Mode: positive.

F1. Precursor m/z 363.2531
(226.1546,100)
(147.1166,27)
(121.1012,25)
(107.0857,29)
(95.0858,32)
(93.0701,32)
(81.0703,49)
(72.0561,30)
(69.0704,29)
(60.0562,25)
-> Fragments with one fitting formula: 107.0857 C8H11+, 95.0858 C7H11+, 93.0701 C7H9+, 81.0703 C6H9+, 69.0704 C5H9+. Retention time: 3.9 min.

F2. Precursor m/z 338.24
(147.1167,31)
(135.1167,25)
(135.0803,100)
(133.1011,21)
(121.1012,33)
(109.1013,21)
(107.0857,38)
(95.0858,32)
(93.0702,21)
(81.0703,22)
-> Ion formula probably C20H33O4+. The selected precursor is its M+1 isotope peak. Estimated probability 0.77. Retention time: 3.9 min.

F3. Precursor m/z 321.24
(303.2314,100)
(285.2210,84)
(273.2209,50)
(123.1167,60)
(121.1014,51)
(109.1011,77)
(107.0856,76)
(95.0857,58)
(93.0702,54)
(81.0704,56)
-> Fragments with one fitting formula: 109.1011 C8H13+, 107.0856 C8H11+, 95.0857 C7H11+, 93.0702 C7H9+, 81.0704 C6H9+. Retention time: 3.9 min.

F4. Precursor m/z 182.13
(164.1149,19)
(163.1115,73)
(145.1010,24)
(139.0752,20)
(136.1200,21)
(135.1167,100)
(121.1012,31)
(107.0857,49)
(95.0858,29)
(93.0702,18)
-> Fragments with one fitting formula: 107.0857 C8H11+, 95.0858 C7H11+, 93.0702 C7H9+. Retention time: 3.7 min.

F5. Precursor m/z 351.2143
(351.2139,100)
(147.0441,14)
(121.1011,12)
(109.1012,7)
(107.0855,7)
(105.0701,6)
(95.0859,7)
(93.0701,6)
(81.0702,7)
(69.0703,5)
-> Fragments with one fitting formula: 109.1012 C8H13+, 107.0855 C8H11+, 105.0701 C8H9+, 95.0859 C7H11+, 93.0701 C7H9+, 81.0702 C6H9+, 69.0703 C5H9+. Retention time: 3.8 min.

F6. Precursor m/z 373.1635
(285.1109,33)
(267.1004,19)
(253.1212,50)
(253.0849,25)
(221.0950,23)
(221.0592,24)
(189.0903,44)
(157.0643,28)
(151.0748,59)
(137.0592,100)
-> Not annotated. Retention time: 3.6 min.

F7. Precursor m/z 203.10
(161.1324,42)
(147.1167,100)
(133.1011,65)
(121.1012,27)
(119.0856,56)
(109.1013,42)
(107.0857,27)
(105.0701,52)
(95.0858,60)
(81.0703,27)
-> Not annotated. Retention time: 3.7 min.

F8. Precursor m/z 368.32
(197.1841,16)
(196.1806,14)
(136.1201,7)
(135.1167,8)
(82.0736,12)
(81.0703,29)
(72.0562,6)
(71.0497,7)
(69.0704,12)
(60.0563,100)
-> Fragments with one fitting formula: 81.0703 C6H9+, 71.0497 C4H7O+, 69.0704 C5H9+. Retention time: 3.7 min.

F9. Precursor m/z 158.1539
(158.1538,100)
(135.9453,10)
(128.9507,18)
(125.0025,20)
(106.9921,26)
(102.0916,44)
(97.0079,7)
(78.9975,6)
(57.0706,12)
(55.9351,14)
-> Fragments with one fitting formula: 102.0916 C5H12NO+, 57.0706 C4H9+. Retention time: 3.9 min.

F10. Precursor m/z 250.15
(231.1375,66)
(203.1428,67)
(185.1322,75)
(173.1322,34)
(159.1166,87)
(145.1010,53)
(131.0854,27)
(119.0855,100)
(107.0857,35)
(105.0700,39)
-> Fragments with one fitting formula: 173.1322 C13H17+. Retention time: 3.7 min.

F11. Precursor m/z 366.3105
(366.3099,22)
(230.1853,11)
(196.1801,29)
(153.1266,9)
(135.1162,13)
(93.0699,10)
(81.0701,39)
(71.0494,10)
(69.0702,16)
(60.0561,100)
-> Fragments with one fitting formula: 93.0699 C7H9+, 81.0701 C6H9+, 71.0494 C4H7O+, 69.0702 C5H9+. Retention time: 3.8 min.

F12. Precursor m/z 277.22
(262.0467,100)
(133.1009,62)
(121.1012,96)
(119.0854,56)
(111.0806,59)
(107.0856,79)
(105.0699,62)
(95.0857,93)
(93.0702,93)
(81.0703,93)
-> No confident match or formula. Retention time: 3.8 min.

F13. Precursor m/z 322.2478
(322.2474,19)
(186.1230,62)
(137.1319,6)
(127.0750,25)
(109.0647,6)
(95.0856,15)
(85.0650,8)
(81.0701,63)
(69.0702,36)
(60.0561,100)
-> Fragments with one fitting formula: 137.1319 C10H17+, 95.0856 C7H11+, 81.0701 C6H9+, 69.0702 C5H9+. Retention time: 3.7 min.

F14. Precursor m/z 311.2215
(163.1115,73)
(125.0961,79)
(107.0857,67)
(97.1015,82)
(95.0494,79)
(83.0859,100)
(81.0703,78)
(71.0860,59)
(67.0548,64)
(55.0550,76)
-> Fragments with one fitting formula: 107.0857 C8H11+, 97.1015 C7H13+, 95.0494 C6H7O+, 83.0859 C6H11+, 81.0703 C6H9+, 71.0860 C5H11+, 67.0548 C5H7+, 55.0550 C4H7+. Retention time: 3.9 min.

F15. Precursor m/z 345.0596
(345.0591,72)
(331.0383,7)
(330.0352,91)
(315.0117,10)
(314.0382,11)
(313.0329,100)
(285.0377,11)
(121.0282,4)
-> Not annotated. Retention time: 3.7 min.

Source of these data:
Source: Euphorbiaceae
MS platform: Q-Exactive Plus
Preparation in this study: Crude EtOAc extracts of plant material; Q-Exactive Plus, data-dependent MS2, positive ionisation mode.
Sample: material: plant crude extract; extract: ethyl acetate; method: Q-Exactive Plus, ddMS2, positive mode; setting: New Caledonia
Dataset: New Caledonian Euphorbiaceae part1
Keywords: euphorbiaceae, new-caledonia
